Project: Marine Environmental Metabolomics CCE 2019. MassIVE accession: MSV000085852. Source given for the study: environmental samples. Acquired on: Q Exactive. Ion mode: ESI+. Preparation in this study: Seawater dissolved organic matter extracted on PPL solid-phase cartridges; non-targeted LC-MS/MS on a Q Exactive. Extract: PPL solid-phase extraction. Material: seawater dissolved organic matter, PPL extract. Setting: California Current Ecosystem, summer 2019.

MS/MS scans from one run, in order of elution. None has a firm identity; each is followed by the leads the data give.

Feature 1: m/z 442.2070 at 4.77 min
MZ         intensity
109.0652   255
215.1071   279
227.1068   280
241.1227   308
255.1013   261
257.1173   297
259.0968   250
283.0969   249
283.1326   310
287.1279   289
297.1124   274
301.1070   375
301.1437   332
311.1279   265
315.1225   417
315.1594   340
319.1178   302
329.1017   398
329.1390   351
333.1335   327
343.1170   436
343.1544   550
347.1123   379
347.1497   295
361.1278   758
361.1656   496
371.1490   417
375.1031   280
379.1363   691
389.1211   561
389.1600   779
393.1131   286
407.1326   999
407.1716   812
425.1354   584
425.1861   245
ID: Ion C21H32NO9+, likely [M+NH4]+ of C21H28O9; structure open.

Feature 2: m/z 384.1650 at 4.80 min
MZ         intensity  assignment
86.0970    139
100.0762   251
171.1167   162        C13H15+
173.0962   142        C12H13O+
187.1116   131        C13H15O+
199.1119   167        C14H15O+
201.0909   176        C13H13O2+
203.1070   137        C13H15O2+
213.1273   133        C15H17O+
215.1069   216        C14H15O2+
229.1225   209        C15H17O2+
243.1033   214        C15H15O3+
243.1381   148        C16H19O2+
245.1174   145        C15H17O3+
257.1173   283        C16H17O3+
257.1537   137        C17H21O2+
259.1332   173        C16H19O3+
261.1123   187        C15H17O4+
271.0986   169
275.1279   298        C16H19O4+
285.1122   260        C17H17O4+
285.1485   256
289.1073   249        C16H17O5+
303.1228   692        C17H19O5+
303.1590   329
313.1435   208
321.1332   555        C17H21O6+
331.1172   510
331.1544   465
335.1129   155        C17H19O7+
349.1280   999
349.1655   486
366.1565   176        C18H24NO7+
367.1387   793
367.1766   266
384.1664   207        C18H26NO8+ precursor
ID: Composition C18H26NO8+; not identified further.

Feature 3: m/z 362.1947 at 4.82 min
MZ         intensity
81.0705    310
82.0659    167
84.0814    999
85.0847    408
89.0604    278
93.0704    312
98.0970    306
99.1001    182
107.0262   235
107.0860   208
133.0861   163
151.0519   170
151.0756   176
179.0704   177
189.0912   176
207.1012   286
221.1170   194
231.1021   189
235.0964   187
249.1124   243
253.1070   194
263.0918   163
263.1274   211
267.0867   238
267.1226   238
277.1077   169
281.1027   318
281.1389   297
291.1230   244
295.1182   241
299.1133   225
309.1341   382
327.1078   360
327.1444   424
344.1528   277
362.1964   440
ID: Composition C14H33ClNO7+; not identified further. This scan alone may not settle the call.

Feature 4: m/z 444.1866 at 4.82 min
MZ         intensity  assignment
87.0447    254        C4H7O2+
201.0909   194        C13H13O2+
215.1064   224        C14H15O2+
227.1074   197        C15H15O2+
229.1223   189        C15H17O2+
231.1016   190        C14H15O3+
241.1230   180        C16H17O2+
243.1011   225
257.1172   256
271.0977   233
271.1339   181        C17H19O3+
275.1262   181
285.1133   295        C17H17O4+
289.1084   215
299.1292   230        C18H19O4+
303.1238   335        C17H19O5+
313.1083   278        C18H17O5+
317.1395   352        C18H21O5+
321.1346   209        C17H21O6+
327.1237   183        C19H19O5+
331.1189   406        C18H19O6+
345.1343   530        C19H21O6+
345.1717   194
349.1294   390        C18H21O7+
359.1138   212        C19H19O7+
363.1450   621        C19H23O7+
367.1377   261
373.1290   280        C20H21O7+
373.1664   204
377.1245   333        C19H21O8+
381.1563   391        C19H25O8+
391.1397   744        C20H23O8+
391.1783   226
395.1343   262        C19H23O9+
409.1488   999
427.1597   338
ID: Ion C20H30NO10+, likely [M+NH4]+ of C20H26O10; structure open.

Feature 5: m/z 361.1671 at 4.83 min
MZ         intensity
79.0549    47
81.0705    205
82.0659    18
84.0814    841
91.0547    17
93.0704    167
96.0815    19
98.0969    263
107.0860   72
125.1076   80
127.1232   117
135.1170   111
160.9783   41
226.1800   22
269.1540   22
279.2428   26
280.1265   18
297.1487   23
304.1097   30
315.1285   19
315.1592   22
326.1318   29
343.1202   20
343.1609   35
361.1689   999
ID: Fragments with one fitting formula: 135.1170 C10H15+, 127.1232 C7H15N2+, 125.1076 C7H13N2+, 107.0860 C8H11+, 98.0969 C6H12N+, 93.0704 C7H9+, 84.0814 C5H10N+, 81.0705 C6H9+, 79.0549 C6H7+. Formula candidates: C20H26ClN2O2+ (score 0.35, explains 74%). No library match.

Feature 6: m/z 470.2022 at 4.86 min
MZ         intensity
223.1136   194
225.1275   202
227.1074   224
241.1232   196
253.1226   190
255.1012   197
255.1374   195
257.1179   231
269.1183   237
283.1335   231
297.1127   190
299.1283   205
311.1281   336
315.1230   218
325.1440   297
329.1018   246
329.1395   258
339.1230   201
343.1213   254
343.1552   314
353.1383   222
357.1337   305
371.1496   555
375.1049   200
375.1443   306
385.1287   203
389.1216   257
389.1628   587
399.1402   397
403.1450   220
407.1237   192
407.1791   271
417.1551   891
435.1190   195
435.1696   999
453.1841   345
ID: Composition C22H32NO10+; not identified further.

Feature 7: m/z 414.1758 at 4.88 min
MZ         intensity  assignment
171.1167   152        C13H15+
189.0911   159        C12H13O2+
213.0919   170        C14H13O2+
215.1071   184        C14H15O2+
227.1069   220        C15H15O2+
229.1223   212        C15H17O2+
231.1015   198        C14H15O3+
241.1225   183        C16H17O2+
245.1167   214
255.1020   203        C16H15O3+
257.1173   166        C16H17O3+
259.0961   157
259.1332   196        C16H19O3+
269.1175   187        C17H17O3+
273.1124   293        C16H17O4+
287.1282   331        C17H19O4+
291.1231   220        C16H19O5+
301.1075   312        C17H17O5+
301.1436   185        C18H21O4+
305.1382   238
315.1228   429        C18H19O5+
315.1593   301
319.1178   385        C17H19O6+
333.1334   643        C18H21O6+
333.1702   261
337.1287   244        C17H21O7+
343.1173   230
343.1550   224
347.1128   265        C18H19O7+
351.1439   470        C18H23O7+
361.1280   646
361.1659   386
365.1217   249
379.1385   999
379.1772   331
397.1477   445
ID: Ion C19H28NO9+, likely [M+NH4]+ of C19H24O9; structure open.

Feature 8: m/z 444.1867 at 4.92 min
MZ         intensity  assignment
173.0963   199        C12H13O+
215.1069   246        C14H15O2+
229.1222   216        C15H17O2+
231.1016   187        C14H15O3+
243.1019   247        C15H15O3+
257.1176   274
261.1128   221        C15H17O4+
271.0966   190
271.1331   203        C17H19O3+
275.1281   240        C16H19O4+
285.1123   285        C17H17O4+
289.1074   247
299.1281   295        C18H19O4+
303.1230   394        C17H19O5+
313.1069   264
317.1021   188        C17H17O6+
317.1386   385        C18H21O5+
321.1335   193        C17H21O6+
327.1229   211        C19H19O5+
331.1178   466        C18H19O6+
335.1496   232        C18H23O6+
345.1335   519        C19H21O6+
345.1703   224
349.1284   386        C18H21O7+
359.1123   222
363.1439   700        C19H23O7+
367.1394   239        C18H23O8+
373.1278   335
373.1659   214
377.1234   328        C19H21O8+
381.1562   355        C19H25O8+
391.1383   779
391.1776   243
395.1330   304
409.1485   999
427.1599   337
ID: Ion C20H30NO10+, likely [M+NH4]+ of C20H26O10; structure open.

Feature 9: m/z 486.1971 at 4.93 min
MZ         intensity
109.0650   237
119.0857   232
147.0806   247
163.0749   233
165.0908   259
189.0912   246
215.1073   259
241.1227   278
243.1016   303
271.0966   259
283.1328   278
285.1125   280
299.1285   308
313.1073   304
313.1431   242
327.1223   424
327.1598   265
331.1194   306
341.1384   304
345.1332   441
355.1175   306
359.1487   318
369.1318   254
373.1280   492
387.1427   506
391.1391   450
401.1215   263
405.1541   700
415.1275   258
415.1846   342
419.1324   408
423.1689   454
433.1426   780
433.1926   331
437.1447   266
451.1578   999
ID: Composition C22H32NO11+; not identified further.

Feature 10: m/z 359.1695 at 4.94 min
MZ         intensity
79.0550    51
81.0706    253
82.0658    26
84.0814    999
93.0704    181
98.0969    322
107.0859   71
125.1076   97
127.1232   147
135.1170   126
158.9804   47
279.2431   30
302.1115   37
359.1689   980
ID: Fragments with one fitting formula: 135.1170 C10H15+, 127.1232 C7H15N2+, 125.1076 C7H13N2+, 107.0859 C8H11+, 98.0969 C6H12N+, 93.0704 C7H9+, 84.0814 C5H10N+, 81.0706 C6H9+. No confident formula. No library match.

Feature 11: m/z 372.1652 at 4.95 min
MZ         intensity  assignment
157.1012   138        C12H13+
159.1167   144        C12H15+
173.0961   145        C12H13O+
187.1118   160        C13H15O+
189.0912   172        C12H13O2+
203.1066   225        C13H15O2+
213.0913   137        C14H13O2+
215.1070   142        C14H15O2+
217.0861   158
217.1220   195        C14H17O2+
227.1074   153        C15H15O2+
229.1224   146        C15H17O2+
231.1017   291        C14H15O3+
231.1374   130
233.1172   131        C14H17O3+
245.1171   321        C15H17O3+
247.1325   157
249.1124   225        C14H17O4+
259.0966   237        C15H15O4+
263.1281   329        C15H19O4+
273.1122   286        C16H17O4+
273.1484   235
277.1073   405        C15H17O5+
291.1228   643        C16H19O5+
291.1582   215
295.1179   184        C15H19O6+
301.1073   148        C17H17O5+
301.1436   173
305.1022   206        C16H17O6+
309.1334   528        C16H21O6+
319.1176   574
319.1543   435
323.1129   252        C16H19O7+
337.1280   999
337.1649   338
355.1386   521
ID: Ion C17H26NO8+, likely [M+NH4]+ of C17H22O8; structure open.

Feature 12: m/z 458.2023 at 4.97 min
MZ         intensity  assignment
93.0704    262        C7H9+
95.0496    270        C6H7O+
97.0289    857        C5H5O2+
111.0444   346        C6H7O2+
155.0705   451        C8H11O3+
243.1017   275        C15H15O3+
257.1174   335
271.1332   295
285.1127   313
289.1079   257
299.1282   390        C18H19O4+
303.1232   318
313.1436   379        C19H21O4+
317.1020   298
317.1387   392        C18H21O5+
327.1226   354
331.1177   381        C18H19O6+
331.1542   356        C19H23O5+
341.1386   269        C20H21O5+
345.1335   540        C19H21O6+
349.1284   288        C18H21O7+
359.1117   260
359.1489   622
363.1063   278
363.1443   445        C19H23O7+
373.1288   366        C20H21O7+
377.1218   358
377.1601   702        C20H25O7+
387.1426   454
391.1431   451
395.1246   283
395.1776   324
405.1561   924        C21H25O8+
423.1217   365
423.1711   999
441.1853   340
ID: Ion C21H32NO10+, likely [M+NH4]+ of C21H28O10; structure open.

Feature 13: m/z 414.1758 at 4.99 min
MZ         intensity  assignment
213.0920   163        C14H13O2+
215.1065   199        C14H15O2+
227.1071   247        C15H15O2+
229.1221   181        C15H17O2+
231.1015   203        C14H15O3+
241.1225   175        C16H17O2+
245.1174   242        C15H17O3+
255.1019   225        C16H15O3+
259.0972   171
259.1332   174        C16H19O3+
269.1175   188        C17H17O3+
273.1126   347        C16H17O4+
273.1483   162
287.1281   321        C17H19O4+
291.1229   250        C16H19O5+
301.1074   361        C17H17O5+
301.1434   213        C18H21O4+
305.1387   257        C17H21O5+
315.1228   425        C18H19O5+
315.1592   272
319.1180   386        C17H19O6+
329.1018   162
333.1335   654        C18H21O6+
333.1704   243
337.1285   250        C17H21O7+
343.1173   223
343.1545   237
347.1126   269        C18H19O7+
351.1440   570        C18H23O7+
361.1280   602
361.1657   409
365.1239   305        C18H21O8+
379.1384   999
379.1771   398
397.1465   470
414.1767   183        C19H28NO9+ precursor
ID: Ion C19H28NO9+, likely [M+NH4]+ of C19H24O9; structure open.

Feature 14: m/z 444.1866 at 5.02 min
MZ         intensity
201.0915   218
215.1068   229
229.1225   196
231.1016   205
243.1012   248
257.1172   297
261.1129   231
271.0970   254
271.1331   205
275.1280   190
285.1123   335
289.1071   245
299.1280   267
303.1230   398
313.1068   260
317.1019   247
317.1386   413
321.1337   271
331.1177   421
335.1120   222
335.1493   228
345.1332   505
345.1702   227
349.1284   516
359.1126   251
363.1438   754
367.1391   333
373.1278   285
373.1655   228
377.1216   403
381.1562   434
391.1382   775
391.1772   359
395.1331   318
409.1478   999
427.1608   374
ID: Ion C20H30NO10+, likely [M+NH4]+ of C20H26O10; structure open.

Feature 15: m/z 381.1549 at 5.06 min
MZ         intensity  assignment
95.0495    364        C6H7O+
145.1012   394        C11H13+
157.1011   467        C12H13+
159.1170   383        C12H15+
161.0962   361        C11H13O+
171.1167   463        C13H15+
173.0962   507        C12H13O+
177.0908   383        C11H13O2+
187.1119   420        C13H15O+
197.0961   369        C14H13O+
201.0915   465        C13H13O2+
211.1120   467        C15H15O+
215.1066   557        C14H15O2+
229.1219   644
243.1013   519
243.1382   513        C16H19O2+
253.1224   378        C17H17O2+
257.1166   726
261.1108   383
271.1331   734        C17H19O3+
275.1284   426        C16H19O4+
285.1129   471        C17H17O4+
289.1445   498        C17H21O4+
299.1282   739        C18H19O4+
299.1645   385
303.1239   665        C17H19O5+
317.1388   893        C18H21O5+
327.1226   371
335.1504   590        C18H23O6+
345.1334   781        C19H21O6+
345.1708   435
349.0950   644
349.1377   498
363.1434   999
364.1393   412
381.1577   943        C19H25O8+ precursor
ID: Best ion formula, uncertain: C19H25O8+.
